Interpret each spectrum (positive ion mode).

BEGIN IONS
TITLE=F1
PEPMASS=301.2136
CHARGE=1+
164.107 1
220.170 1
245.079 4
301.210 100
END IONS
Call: Best ion formula, uncertain: C18H30NaO2+. This ion alone may not settle the call. The spectrum may be mixed. Elutes at 519 s. CE 40.

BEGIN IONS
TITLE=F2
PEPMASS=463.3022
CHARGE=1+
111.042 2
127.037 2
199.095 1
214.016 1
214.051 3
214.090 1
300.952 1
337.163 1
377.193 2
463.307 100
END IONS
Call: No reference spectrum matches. Formula: undetermined. The spectrum may be mixed. Elutes at 520 s. CE 40.

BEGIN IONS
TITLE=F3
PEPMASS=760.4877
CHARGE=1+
86.097 20 C5H12N+
125.000 17
184.073 100
END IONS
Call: Best ion formula, uncertain: C41H72NNaO8P+. A better scan would help confirm this. The spectrum may be mixed. Elutes at 520 s. CE 40.

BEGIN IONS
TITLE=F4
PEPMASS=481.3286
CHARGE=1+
55.055 9 C4H7+
67.055 22 C5H7+
79.055 15 C6H7+
81.070 22 C6H9+
93.070 19 C7H9+
95.086 18 C7H11+
107.086 9 C8H11+
146.982 100
335.257 16 C19H36NaO3+
481.322 28
END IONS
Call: Ion formula C29H46NaO4+; adduct and structure open. This ion alone may not settle the call. The spectrum may be mixed. Elutes at 520 s. CE 40.

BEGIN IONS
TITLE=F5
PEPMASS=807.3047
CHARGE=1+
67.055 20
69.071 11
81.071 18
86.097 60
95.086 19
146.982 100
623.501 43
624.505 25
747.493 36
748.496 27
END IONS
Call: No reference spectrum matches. Formula: undetermined. Fragments with one fitting formula: 95.086 C7H11+, 86.097 C5H12N+, 81.071 C6H9+, 69.071 C5H9+, 67.055 C5H7+. The spectrum may be mixed. Elutes at 520 s. CE 40.

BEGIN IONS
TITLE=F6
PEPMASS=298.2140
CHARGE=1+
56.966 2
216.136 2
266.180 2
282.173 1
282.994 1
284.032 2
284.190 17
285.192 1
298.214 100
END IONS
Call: Ion formula C18H29NNaO+; adduct and structure open. This ion alone may not settle the call. Elutes at 520 s. CE 40.

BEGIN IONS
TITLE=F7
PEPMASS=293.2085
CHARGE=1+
67.055 4 C5H7+
81.070 5 C6H9+
90.977 7
95.086 6 C7H11+
109.101 3 C8H13+
143.047 5
156.954 7
224.928 4
277.217 13
293.209 100 C16H30NaO3+ precursor
END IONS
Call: Best ion formula, uncertain: C16H30NaO3+. This ion alone may not settle the call. Elutes at 521 s. CE 40.

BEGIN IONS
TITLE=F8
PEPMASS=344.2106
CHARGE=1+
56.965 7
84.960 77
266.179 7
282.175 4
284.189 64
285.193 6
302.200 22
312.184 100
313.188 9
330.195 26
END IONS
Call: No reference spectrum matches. Formula: undetermined. Mass differences fit CH4O to 312.184, C2H4O2 to 284.189. The spectrum may be mixed. Elutes at 521 s. CE 40.

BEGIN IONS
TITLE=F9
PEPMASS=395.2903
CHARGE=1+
67.055 21 C5H7+
69.071 19 C5H9+
81.070 33 C6H9+
87.056 53 C3H7N2O+
88.040 80 C3H6NO2+
95.086 26 C7H11+
109.102 22 C8H13+
133.061 100 C4H9N2O3+
147.117 20 C11H15+
161.132 19 C12H17+
END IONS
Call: A weak lead: FA 18:2 amide of asparagine, C22H38N2O4, [M+H]+. The spectrum may be mixed. Elutes at 521 s. CE 40.

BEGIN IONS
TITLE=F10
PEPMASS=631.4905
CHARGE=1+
57.071 2 C4H9+
81.070 2 C6H9+
95.086 2 C7H11+
109.101 1 C8H13+
214.261 1
300.965 3
313.271 1
319.225 4 C18H32NaO3+
375.249 2
631.490 100 C37H68NaO6+ precursor
END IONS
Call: Best ion formula, uncertain: C37H68NaO6+. Elutes at 522 s. CE 40.

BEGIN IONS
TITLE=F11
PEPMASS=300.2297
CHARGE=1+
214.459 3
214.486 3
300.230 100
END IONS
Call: Ion formula C18H31NNaO+; adduct and structure open. This ion alone may not settle the call. Elutes at 522 s. CE 40.

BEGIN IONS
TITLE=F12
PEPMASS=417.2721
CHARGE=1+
138.016 3 C4H5NNaO3+
155.043 18 C4H8N2NaO3+
213.940 1
213.966 4
400.245 9
401.248 1
417.272 100 C22H38N2NaO4+ precursor
END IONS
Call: Likely the lipid FA 18:2 amide of asparagine (C22H38N2O4, [M+Na]+). Elutes at 522 s. CE 40.

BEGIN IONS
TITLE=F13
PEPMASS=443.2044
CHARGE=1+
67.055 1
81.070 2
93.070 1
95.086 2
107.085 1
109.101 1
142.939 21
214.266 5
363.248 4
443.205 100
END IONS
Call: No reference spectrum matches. Tentative formulas, best first: C20H36KO8+ 0.09. Mass differences fit SO3 to 363.248. Fragments with one fitting formula: 109.101 C8H13+, 107.085 C8H11+, 95.086 C7H11+, 81.070 C6H9+. Elutes at 522 s. CE 40.

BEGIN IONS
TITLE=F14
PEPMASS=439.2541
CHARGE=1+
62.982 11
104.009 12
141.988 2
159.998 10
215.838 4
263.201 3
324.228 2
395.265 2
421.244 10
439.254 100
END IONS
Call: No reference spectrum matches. Formula: undetermined. Mass differences fit H2O to 421.244, CO2 to 395.265. Elutes at 522 s. CE 40.

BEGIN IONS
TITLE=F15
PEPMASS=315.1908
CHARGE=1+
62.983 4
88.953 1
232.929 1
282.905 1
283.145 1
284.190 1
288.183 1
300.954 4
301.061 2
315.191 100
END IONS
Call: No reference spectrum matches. Formula: undetermined. Elutes at 522 s. CE 40.

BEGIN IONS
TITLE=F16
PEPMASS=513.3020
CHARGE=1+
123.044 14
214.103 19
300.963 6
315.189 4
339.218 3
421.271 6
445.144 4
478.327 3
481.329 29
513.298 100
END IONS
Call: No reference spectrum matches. Formula: undetermined. Fragments with one fitting formula: 123.044 C7H7O2+. Elutes at 523 s. CE 40.

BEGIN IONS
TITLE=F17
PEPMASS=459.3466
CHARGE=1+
81.070 43 C6H9+
93.070 26 C7H9+
95.086 40 C7H11+
107.086 26 C8H11+
109.101 29 C8H13+
119.086 23 C9H11+
124.938 25
217.905 39
399.291 50 C26H39O3+
459.353 100 C29H47O4+ precursor
END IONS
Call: C29H47O4+; most likely C29H46O4 as [M+H]+. No structure assigned. Likely class: Steroids and steroid derivatives. Elutes at 523 s. CE 40.

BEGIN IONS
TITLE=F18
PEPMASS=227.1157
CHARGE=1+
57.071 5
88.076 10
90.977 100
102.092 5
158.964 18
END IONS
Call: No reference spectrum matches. Formula: undetermined. Fragments with one fitting formula: 102.092 C5H12NO+, 88.076 C4H10NO+, 57.071 C4H9+. The spectrum may be mixed. Elutes at 523 s. CE 40.

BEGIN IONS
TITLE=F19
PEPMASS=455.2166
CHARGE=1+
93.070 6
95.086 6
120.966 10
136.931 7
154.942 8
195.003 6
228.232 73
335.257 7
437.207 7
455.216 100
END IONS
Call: Ion formula C21H37NaO7P+; adduct and structure open. The spectrum may be mixed. Elutes at 523 s. CE 40.

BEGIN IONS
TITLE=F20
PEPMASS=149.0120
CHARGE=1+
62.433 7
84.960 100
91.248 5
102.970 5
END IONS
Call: Reads as calcium adduct ion (CaC3H9O4+). Elutes at 523 s. CE 40.

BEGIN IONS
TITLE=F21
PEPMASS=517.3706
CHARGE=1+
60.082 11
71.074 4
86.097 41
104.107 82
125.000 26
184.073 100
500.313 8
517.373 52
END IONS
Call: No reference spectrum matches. Formula: undetermined. Fragments with one fitting formula: 104.107 C5H14NO+, 86.097 C5H12N+, 60.082 C3H10N+. Elutes at 524 s. CE 40.

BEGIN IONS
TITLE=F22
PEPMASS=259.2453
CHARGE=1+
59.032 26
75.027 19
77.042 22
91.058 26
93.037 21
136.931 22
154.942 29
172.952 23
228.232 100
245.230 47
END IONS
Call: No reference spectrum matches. Formula: undetermined. The spectrum may be mixed. Elutes at 524 s. CE 40.

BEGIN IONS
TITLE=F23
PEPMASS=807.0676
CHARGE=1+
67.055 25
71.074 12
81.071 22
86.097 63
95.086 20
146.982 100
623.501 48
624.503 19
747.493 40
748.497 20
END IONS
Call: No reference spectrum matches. Formula: undetermined. Fragments with one fitting formula: 95.086 C7H11+, 86.097 C5H12N+, 81.071 C6H9+, 67.055 C5H7+. The spectrum may be mixed. Elutes at 525 s. CE 40.

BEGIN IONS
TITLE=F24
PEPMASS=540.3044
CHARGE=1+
86.097 17 C5H12N+
104.107 100 C5H14NO+
146.982 14 C2H5NaO4P+
481.232 49 C23H39NaO7P+
END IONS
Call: C26H48NNaO7P+; most likely C26H48NO7P as [M+Na]+. No structure assigned. Likely class: Glycerophospholipids. Elutes at 526 s. CE 40.

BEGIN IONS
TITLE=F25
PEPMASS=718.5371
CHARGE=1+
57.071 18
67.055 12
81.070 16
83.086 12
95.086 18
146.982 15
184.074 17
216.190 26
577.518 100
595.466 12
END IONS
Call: Ion formula C39H77NO8P+; adduct and structure open. Elutes at 526 s. CE 40.

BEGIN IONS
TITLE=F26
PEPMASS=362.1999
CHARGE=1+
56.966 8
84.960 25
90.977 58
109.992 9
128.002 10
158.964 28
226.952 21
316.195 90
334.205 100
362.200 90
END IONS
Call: Reads as calcium adduct ion (CaC16H35N2O2Cl+). Elutes at 526 s. CE 40.

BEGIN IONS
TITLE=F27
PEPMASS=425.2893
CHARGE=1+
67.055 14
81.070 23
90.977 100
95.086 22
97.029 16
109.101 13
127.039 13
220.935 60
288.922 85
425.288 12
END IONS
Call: Best ion formula, uncertain: C24H41O6+. This spectrum alone may not be enough to confirm it. Some main peaks are unassigned, so the spectrum may be mixed. The spectrum may be mixed. Elutes at 526 s. CE 40.

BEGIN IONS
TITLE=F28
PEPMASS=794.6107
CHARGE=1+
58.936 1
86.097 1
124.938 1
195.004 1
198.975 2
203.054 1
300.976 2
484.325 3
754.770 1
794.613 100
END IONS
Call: Best ion formula, uncertain: C44H85NNaO9+. This ion alone may not settle the call. Elutes at 526 s. CE 40.

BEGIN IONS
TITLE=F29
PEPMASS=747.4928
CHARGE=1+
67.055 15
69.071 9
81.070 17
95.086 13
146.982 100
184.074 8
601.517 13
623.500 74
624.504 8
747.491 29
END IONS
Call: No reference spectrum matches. Formula: undetermined. Fragments with one fitting formula: 95.086 C7H11+, 81.070 C6H9+, 69.071 C5H9+, 67.055 C5H7+. Elutes at 527 s. CE 40.

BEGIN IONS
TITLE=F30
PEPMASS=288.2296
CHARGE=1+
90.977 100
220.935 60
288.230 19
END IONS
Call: Ion formula C17H31NNaO+; adduct and structure open. This ion alone may not settle the call. Some main peaks are unassigned, so the spectrum may be mixed. The spectrum may be mixed. Elutes at 527 s. CE 40.

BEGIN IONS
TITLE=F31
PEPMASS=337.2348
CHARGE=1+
55.055 52 C4H7+
57.034 39 C3H5O+
67.055 96 C5H7+
69.071 65 C5H9+
81.070 100 C6H9+
83.086 34 C6H11+
93.070 27 C7H9+
95.086 88 C7H11+
109.101 34 C8H13+
337.235 25 C18H34NaO4+ precursor
END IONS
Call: Best ion formula, uncertain: C18H34NaO4+. The spectrum may be mixed. Elutes at 527 s. CE 40.

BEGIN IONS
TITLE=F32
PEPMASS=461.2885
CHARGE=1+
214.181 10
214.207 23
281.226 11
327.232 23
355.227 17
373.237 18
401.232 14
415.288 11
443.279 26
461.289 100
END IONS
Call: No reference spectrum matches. Formula: undetermined. Mass differences fit H2O to 443.279, C6H12O6 to 281.226. Elutes at 527 s. CE 40.

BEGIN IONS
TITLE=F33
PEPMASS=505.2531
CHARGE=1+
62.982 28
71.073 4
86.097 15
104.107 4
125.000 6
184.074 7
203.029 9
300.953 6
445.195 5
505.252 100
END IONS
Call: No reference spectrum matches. Formula: undetermined. Fragments with one fitting formula: 104.107 C5H14NO+, 86.097 C5H12N+. Elutes at 528 s. CE 40.

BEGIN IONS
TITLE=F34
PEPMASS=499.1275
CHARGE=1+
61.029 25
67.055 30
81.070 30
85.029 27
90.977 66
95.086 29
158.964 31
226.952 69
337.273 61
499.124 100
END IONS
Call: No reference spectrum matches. Formula: undetermined. Fragments with one fitting formula: 95.086 C7H11+, 85.029 C4H5O2+, 81.070 C6H9+, 67.055 C5H7+, 61.029 C2H5O2+. The spectrum may be mixed. Elutes at 528 s. CE 40.

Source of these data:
Organism: Triticum aestivum
MS platform: Thermo Q Exactive HF-X Orbitrap
Sample metadata: material: grain; strain: Zhoumai 22; extract: 80% methanol; method: positive polarity, C18; chromatography: Reversed phase; Thermo Hypersil GOLD C18 (100 x 2.1mm, 1.9um); sample source: wheat grains
Title: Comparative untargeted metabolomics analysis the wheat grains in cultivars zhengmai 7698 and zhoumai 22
